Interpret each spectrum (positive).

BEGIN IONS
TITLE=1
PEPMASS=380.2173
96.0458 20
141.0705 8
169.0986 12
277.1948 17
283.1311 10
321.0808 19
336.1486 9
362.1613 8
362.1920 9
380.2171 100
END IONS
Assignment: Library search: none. No confident formula. By mass alone: 141.0705 C11H9+. Retention time: 8.8 min.

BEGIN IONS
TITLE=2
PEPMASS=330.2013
55.0571 8
69.0700 13 C5H9+
72.0823 50
86.0974 100 C5H12N+
114.0891 18
171.1483 8 C9H19N2O+
189.1225 42 C8H17N2O3+
213.0872 9 C9H13N2O4+
214.0920 14
312.1358 10
END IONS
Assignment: Ion C15H28N3O5+, likely [M+H]+ of C15H27N3O5; structure open. Estimated probability 0.72. Retention time: 9.0 min.

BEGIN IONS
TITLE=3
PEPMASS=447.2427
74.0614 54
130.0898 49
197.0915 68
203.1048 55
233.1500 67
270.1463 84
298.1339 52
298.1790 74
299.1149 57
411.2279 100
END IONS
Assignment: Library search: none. No confident formula. Retention time: 9.0 min.

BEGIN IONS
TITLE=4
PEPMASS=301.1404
70.0659 17 C4H8N+
84.0458 14
86.0980 38
99.0445 22 C5H7O2+
116.0706 17 C5H10NO2+
144.1030 100 C7H14NO2+
153.0669 15 C7H9N2O2+
184.1306 10
255.1313 25
283.1294 24 C13H19N2O5+ (H2O lost)
END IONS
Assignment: Tentative composition C13H21N2O6+. Estimated probability 0.54. Retention time: 8.8 min.
Candidates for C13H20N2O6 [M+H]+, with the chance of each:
  CCOC(=O)CC(C)C(NC(=O)C1CCC(=O)N1)C(=O)O, p=0.20
  CCOC(=O)C(C)CC(NC(=O)C1CCC(=O)N1)C(=O)O, p=0.11
  not listed, p=0.69

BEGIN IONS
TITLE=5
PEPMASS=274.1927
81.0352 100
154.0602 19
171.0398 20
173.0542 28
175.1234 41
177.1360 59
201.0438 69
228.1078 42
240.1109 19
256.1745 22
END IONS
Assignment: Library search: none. No confident formula. Retention time: 8.8 min.

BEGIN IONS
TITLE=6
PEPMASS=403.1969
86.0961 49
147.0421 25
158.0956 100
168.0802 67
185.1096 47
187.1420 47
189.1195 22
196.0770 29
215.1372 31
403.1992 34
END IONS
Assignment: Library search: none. No confident formula. By mass alone: 86.0961 C5H12N+. Commonly read as 86.0961 (leucine or isoleucine immonium), though other structures fit. Retention time: 8.9 min.

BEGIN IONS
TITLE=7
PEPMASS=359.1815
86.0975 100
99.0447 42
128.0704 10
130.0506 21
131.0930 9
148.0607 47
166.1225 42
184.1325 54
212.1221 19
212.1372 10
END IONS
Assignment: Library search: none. No confident formula. By mass alone: 130.0506 C5H8NO3+, 99.0447 C5H7O2+, 86.0975 C5H12N+. Commonly read as 86.0975 (leucine or isoleucine immonium), though other structures fit. Retention time: 8.9 min.

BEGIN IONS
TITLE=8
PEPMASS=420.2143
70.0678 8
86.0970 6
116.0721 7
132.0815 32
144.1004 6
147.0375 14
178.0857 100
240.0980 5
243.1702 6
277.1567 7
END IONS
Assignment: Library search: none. No confident formula. By mass alone: 132.0815 C9H10N+, 86.0970 C5H12N+. Retention time: 8.8 min.

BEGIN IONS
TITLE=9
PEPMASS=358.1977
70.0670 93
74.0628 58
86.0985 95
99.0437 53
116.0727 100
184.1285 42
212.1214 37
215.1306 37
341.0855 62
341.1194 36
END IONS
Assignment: Tentative composition C16H28N3O6+. This scan alone may not settle the call. Retention time: 8.9 min.

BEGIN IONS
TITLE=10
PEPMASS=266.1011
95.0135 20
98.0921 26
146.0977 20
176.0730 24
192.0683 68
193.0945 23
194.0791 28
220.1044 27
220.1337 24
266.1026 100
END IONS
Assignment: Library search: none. No confident formula. By mass alone: 95.0135 C5H3O2+. Retention time: 8.8 min.

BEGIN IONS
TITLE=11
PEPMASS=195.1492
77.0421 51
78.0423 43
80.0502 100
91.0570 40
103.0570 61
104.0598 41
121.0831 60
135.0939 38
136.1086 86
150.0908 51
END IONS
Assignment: Tentative composition C11H19N2O+. This spectrum alone may not be enough to confirm it. Much of the strong signal is not assigned to this ion. Retention time: 8.9 min.

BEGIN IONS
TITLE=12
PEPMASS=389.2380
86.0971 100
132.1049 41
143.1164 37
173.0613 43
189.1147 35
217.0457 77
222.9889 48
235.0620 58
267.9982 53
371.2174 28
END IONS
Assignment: Tentative composition C17H33N4O6+. This spectrum alone may not be enough to confirm it. Retention time: 9.0 min.

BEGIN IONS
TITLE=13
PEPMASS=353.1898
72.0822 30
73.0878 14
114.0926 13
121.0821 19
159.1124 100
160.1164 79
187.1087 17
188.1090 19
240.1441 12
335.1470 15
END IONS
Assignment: The ion is C17H26N3O5+. What was isolated is the M+1 isotope of that ion. Retention time: 8.9 min.

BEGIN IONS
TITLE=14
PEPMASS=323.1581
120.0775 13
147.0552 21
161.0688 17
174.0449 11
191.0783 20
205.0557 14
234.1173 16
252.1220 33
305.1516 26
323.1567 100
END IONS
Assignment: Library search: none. No confident formula. Retention time: 8.9 min.

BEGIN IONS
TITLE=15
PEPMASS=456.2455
70.0670 29
86.0977 100 C5H12N+
143.1212 70
155.0777 64
212.0959 29 C13H12N2O+•
229.1560 52 C11H21N2O3+
231.1042 37 C17H13N+•
343.1764 45
357.1219 37
438.2018 31
END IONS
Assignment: Tentative composition C20H34N5O7+. This spectrum alone may not be enough to confirm it. Estimated probability 0.81. Retention time: 8.8 min.

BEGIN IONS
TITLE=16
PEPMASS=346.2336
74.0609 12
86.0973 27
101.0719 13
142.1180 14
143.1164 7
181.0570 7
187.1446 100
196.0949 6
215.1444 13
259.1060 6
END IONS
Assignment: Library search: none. No confident formula. By mass alone: 101.0719 C4H9N2O+, 86.0973 C5H12N+, 74.0609 C3H8NO+. Retention time: 8.9 min.

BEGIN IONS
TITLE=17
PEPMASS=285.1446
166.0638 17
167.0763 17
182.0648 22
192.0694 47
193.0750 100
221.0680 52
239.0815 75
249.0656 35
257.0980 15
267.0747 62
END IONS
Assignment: The ion is C13H21N2O5+. Another ion of the same compound would help confirm this. Much of the strong signal is not assigned to this ion. Retention time: 8.8 min.

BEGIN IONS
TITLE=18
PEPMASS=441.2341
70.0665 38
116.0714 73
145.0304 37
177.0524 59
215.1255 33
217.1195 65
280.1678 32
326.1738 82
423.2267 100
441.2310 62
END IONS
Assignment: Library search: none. Ranked ion formulas (unconfirmed): C20H33N4O7+ 0.16. Losses from the precursor: H2O to 423.2267. By mass alone: 116.0714 C5H10NO2+. Retention time: 8.8 min.

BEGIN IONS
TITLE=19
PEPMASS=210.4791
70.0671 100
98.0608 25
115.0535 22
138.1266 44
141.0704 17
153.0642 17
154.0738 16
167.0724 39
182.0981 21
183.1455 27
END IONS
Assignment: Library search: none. No confident formula. Retention time: 8.9 min.

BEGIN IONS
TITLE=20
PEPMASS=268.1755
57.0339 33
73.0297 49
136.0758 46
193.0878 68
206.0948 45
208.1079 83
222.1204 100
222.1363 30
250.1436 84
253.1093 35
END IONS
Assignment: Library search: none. No confident formula. By mass alone: 57.0339 C3H5O+. Retention time: 8.8 min.

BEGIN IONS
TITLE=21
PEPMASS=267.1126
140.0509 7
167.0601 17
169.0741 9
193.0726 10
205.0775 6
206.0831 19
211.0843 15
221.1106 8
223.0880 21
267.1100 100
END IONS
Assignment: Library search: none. Ranked ion formulas (unconfirmed): C16H15N2O2+ 0.88. Top candidate: [M+H]+ of C16H14N2O2. If C16H15N2O2+: peaks explained: 223.0880 C14H11N2O+, 205.0775 C14H9N2+, 167.0601 C11H7N2+. Retention time: 8.9 min.

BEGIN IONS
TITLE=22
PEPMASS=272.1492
126.0936 31
135.0868 21
154.0857 100 C8H12NO2+
177.1348 17
182.0820 23 C9H12NO3+ (C4H10O2 lost)
183.0865 33
196.0740 14 C10H12O4+•
200.0962 15
225.1121 17 C12H17O4+ (CH5NO lost)
226.1046 11
END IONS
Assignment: Tentative composition C13H22NO5+. Estimated probability 0.62. Retention time: 8.8 min.

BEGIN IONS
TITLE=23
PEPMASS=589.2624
70.0671 8
120.0811 11 C8H10N+
147.0783 12 C8H9N3+•
168.9718 3
227.1014 3
235.0841 5
244.1273 100 C5H18N5O6+
443.1798 4
474.1632 3
571.2653 3
END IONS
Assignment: Likely NC(=O)CCC(NC(=O)C1CCCN1C(=O)C(Cc1ccccc1)NC(=O)C(CO)NC(=O)C1CCC(=O)N1)C(=O)O or a close isomer (C27H36N6O9, [M+H]+). Estimated probability 0.74. Retention time: 8.9 min.
Candidates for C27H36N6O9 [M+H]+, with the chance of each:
  NC(=O)CCC(NC(=O)C1CCCN1C(=O)C(Cc1ccccc1)NC(=O)C(CO)NC(=O)C1CCC(=O)N1)C(=O)O, p=0.74
  not listed, p=0.26

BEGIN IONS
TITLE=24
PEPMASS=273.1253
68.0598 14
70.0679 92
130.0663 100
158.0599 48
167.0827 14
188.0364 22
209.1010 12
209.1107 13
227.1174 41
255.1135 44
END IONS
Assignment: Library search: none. No confident formula. Losses from the precursor: CH2O2 + H2O to 209.1107. By mass alone: 130.0663 C9H8N+. Commonly read as 130.0663 (indole methylene), though other structures fit. Retention time: 8.8 min.

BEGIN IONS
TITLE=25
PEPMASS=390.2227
74.0612 8 C3H8NO+
84.0816 33 C5H10N+
130.0864 100 C6H12NO2+
132.1035 6
186.1118 17 C9H16NO3+
187.1401 6
215.1387 4 C10H19N2O3+
231.1348 32 C10H19N2O4+
233.1480 20
259.1280 15 C11H19N2O5+
END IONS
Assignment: Ion C17H32N3O7+, likely [M+H]+ of C17H31N3O7; structure open. Estimated probability 0.77. Retention time: 9.0 min.

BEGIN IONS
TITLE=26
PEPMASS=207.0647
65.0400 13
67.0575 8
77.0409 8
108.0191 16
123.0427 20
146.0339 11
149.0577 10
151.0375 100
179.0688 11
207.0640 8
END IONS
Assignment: Tentative composition C11H11O4+. This spectrum alone may not be enough to confirm it. Retention time: 8.9 min.

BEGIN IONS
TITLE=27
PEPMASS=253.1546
70.0676 23
83.0515 6
108.0798 6 C7H10N+
110.0987 12
128.1075 100 C7H14NO+
135.0546 6 C7H7N2O+
148.9065 6
152.1043 5
225.1657 7
253.1535 33 precursor
END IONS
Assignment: Ion C13H21N2O3+, likely [M+H]+ of C13H20N2O3; structure open. Estimated probability 0.82. Retention time: 8.8 min.

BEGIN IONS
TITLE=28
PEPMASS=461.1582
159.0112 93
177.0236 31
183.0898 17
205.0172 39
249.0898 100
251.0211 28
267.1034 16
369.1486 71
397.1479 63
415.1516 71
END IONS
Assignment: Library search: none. Ranked ion formulas (unconfirmed): C19H29N2O9S+ 0.26. Retention time: 9.0 min.

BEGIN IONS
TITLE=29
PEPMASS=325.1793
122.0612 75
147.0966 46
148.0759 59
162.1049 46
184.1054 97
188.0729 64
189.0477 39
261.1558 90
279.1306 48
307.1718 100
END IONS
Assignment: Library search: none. No confident formula. By mass alone: 122.0612 C7H8NO+. Retention time: 8.8 min.

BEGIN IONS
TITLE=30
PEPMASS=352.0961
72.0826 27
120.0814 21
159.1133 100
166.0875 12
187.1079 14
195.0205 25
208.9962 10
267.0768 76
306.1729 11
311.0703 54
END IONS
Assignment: Probably not a sample metabolite as such: iron adduct ion, FeC16H24O5+. Estimated probability 0.53. Retention time: 8.9 min.

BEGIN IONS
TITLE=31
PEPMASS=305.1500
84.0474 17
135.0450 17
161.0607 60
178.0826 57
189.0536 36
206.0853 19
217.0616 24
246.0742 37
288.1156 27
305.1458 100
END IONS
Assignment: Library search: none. No confident formula. Retention time: 8.9 min.

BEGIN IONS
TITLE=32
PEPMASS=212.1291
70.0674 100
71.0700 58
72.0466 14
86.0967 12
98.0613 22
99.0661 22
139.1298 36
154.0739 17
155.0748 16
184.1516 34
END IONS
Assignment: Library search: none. No confident formula. By mass alone: 98.0613 C5H8NO+, 86.0967 C5H12N+. Retention time: 8.9 min.

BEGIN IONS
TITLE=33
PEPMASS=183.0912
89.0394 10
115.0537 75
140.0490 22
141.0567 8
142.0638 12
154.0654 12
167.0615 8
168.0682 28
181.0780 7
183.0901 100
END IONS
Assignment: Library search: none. Ranked ion formulas (unconfirmed): C12H11N2+ 0.96. Top candidate: [M+H]+ of C12H10N2. If C12H11N2+: fragment formulas: 167.0615 C11H7N2+, 154.0654 C11H8N+, 140.0490 C10H6N+, 115.0537 C9H7+, 89.0394 C7H5+. Retention time: 8.9 min.

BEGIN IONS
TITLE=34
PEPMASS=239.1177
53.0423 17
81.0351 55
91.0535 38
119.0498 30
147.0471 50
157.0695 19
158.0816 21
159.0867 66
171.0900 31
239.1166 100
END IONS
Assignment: Tentative composition C15H15N2O+. Retention time: 8.8 min.

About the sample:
Source given for the study: vinegar
MS platform: Agilent 5977B,  TripleTOF5600
Material: commercial vinegar
Study: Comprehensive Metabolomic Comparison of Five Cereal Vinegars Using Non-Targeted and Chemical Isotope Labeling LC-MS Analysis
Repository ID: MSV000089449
